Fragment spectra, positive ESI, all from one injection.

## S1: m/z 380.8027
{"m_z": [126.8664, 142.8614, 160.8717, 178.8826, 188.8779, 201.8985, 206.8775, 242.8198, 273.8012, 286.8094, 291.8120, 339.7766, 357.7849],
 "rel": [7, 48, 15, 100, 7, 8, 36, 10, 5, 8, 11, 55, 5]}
Reads as inorganic or metal-containing ion. tR 8.4 min.

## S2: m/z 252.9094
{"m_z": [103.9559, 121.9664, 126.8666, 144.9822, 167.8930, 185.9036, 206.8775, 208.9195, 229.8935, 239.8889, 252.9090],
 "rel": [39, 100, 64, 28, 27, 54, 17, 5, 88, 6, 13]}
Reads as inorganic or metal-containing ion. tR 8.7 min.

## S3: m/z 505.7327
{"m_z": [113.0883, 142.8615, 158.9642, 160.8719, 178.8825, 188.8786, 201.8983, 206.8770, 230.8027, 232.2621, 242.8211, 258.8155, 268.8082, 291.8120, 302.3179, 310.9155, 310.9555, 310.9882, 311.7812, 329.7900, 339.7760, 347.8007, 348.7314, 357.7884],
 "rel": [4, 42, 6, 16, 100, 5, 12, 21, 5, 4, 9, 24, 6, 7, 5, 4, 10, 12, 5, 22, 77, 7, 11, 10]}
Reads as inorganic or metal-containing ion. tR 8.9 min.

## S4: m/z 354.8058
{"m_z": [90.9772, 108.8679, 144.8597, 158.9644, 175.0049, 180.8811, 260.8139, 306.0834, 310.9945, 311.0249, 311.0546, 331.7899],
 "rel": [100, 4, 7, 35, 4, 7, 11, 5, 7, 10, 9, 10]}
Reads as inorganic or metal-containing ion. tR 9.2 min.

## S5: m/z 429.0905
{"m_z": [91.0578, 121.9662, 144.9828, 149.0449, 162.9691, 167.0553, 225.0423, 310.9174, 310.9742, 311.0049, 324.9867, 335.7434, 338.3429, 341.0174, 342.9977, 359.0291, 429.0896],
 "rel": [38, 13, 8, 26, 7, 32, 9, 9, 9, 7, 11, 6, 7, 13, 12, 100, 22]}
Reads as siloxane background ion. tR 9.6 min.

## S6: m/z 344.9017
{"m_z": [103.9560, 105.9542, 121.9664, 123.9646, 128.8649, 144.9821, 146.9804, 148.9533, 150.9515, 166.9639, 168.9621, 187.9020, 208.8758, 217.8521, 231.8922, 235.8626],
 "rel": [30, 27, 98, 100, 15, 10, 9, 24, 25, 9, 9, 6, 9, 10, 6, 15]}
Reads as inorganic or metal-containing ion. tR 9.8 min.

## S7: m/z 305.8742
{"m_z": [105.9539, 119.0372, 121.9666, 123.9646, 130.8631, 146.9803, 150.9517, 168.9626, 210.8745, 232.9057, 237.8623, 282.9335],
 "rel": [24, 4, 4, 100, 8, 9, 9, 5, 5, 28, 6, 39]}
Reads as inorganic or metal-containing ion. tR 9.8 min.

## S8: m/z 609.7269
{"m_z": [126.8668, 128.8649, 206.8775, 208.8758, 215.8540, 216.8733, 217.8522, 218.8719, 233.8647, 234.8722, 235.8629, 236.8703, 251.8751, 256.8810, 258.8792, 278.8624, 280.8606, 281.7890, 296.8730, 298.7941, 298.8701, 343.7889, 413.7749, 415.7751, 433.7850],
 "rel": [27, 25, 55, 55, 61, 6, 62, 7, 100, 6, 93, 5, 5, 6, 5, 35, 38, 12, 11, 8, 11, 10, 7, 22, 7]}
Reads as inorganic or metal-containing ion. tR 9.9 min.

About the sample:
Acquired on: Q Exactive
Study design: Benchmarking of a chelomics approach (post-column metal infusion to detect metal-binding compounds) against native metabolomics. Tested on E. coli Nissle culture extracts with domoic acid and on purified siderophore and domoic acid standards.
Material: domoic acid standard
Run type: standard
Study: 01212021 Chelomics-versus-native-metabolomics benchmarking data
Tags: siderophore, benchmarking, metal-binding, domoic acid
